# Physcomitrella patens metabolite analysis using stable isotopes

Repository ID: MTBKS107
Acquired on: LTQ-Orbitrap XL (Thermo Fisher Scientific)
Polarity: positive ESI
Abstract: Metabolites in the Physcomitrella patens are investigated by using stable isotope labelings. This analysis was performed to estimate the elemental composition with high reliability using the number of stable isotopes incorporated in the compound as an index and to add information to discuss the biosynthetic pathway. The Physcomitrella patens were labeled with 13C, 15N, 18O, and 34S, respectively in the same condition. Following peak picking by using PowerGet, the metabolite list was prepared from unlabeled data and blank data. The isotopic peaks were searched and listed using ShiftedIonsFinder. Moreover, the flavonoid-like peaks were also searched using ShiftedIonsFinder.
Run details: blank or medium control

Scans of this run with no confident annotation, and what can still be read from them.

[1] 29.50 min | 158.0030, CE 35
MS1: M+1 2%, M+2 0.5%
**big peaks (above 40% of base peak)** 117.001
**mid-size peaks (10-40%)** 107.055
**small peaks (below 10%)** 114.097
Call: Reads as inorganic or metal-containing ion. This scan alone may not settle the call. Estimated probability 0.78.

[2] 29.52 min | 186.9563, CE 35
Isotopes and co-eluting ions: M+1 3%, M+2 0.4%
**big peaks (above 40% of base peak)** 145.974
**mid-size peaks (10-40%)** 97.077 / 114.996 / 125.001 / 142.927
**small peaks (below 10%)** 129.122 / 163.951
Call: Reads as inorganic or metal-containing ion. This scan alone may not settle the call. Estimated probability 0.78.

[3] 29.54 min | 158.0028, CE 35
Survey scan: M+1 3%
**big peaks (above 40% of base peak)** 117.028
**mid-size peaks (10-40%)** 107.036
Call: Reads as inorganic or metal-containing ion. This scan alone may not settle the call. Estimated probability 0.78.

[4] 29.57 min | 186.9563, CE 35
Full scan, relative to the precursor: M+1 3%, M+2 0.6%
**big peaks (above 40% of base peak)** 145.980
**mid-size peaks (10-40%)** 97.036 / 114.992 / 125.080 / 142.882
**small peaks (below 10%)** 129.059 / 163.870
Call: Reads as inorganic or metal-containing ion. This scan alone may not settle the call. Estimated probability 0.78.

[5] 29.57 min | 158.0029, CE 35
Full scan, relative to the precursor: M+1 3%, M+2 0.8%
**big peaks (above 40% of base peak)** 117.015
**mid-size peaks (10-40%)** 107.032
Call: Reads as inorganic or metal-containing ion. This scan alone may not settle the call. Estimated probability 0.78.

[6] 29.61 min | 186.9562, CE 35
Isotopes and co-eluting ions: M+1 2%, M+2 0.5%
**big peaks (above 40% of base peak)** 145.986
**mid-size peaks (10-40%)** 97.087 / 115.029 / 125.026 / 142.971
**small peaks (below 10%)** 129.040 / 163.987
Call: Reads as inorganic or metal-containing ion. This scan alone may not settle the call. Estimated probability 0.78.

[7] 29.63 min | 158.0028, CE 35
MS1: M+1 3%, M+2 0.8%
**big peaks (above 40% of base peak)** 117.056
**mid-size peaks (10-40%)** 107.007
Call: Reads as inorganic or metal-containing ion. This scan alone may not settle the call. Estimated probability 0.78.

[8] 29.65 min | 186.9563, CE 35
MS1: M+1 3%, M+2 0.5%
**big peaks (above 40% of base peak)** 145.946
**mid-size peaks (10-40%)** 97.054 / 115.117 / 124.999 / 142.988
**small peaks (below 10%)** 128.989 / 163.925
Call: Reads as inorganic or metal-containing ion. This scan alone may not settle the call. Estimated probability 0.78.

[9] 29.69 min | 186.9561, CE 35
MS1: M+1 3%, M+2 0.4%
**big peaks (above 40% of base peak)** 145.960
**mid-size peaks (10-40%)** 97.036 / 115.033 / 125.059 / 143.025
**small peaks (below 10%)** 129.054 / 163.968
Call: Reads as inorganic or metal-containing ion. This scan alone may not settle the call. Estimated probability 0.78.

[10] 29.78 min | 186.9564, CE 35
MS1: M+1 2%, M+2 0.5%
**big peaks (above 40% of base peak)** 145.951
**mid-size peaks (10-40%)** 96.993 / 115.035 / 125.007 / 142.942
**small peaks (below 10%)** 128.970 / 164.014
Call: Reads as inorganic or metal-containing ion. This scan alone may not settle the call. Estimated probability 0.78.

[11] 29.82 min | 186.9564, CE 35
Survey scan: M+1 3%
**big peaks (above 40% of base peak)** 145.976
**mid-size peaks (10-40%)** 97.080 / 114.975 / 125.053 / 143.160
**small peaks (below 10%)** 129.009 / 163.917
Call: Reads as inorganic or metal-containing ion. This scan alone may not settle the call. Estimated probability 0.78.

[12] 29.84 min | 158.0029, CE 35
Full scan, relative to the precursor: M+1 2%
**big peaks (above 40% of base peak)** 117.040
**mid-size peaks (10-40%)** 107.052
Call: Reads as inorganic or metal-containing ion. This scan alone may not settle the call. Estimated probability 0.78.

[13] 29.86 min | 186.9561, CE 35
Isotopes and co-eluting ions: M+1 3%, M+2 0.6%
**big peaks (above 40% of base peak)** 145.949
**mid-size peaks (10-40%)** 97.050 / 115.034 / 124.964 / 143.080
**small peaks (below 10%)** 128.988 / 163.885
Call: Reads as inorganic or metal-containing ion. This scan alone may not settle the call. Estimated probability 0.78.

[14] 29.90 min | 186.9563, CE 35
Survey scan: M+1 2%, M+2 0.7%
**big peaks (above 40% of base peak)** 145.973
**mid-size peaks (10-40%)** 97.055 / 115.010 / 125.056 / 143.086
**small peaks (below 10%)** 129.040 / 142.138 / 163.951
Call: Reads as inorganic or metal-containing ion. This scan alone may not settle the call. Estimated probability 0.78.

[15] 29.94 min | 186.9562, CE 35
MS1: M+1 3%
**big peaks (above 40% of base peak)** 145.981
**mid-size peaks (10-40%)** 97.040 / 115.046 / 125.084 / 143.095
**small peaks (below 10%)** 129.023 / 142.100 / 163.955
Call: Reads as inorganic or metal-containing ion. This scan alone may not settle the call. Estimated probability 0.78.

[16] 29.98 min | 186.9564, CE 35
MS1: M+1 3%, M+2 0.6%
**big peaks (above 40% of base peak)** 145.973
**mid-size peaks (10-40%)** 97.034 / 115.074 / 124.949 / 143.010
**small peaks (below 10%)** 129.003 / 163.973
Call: Reads as inorganic or metal-containing ion. This scan alone may not settle the call. Estimated probability 0.78.
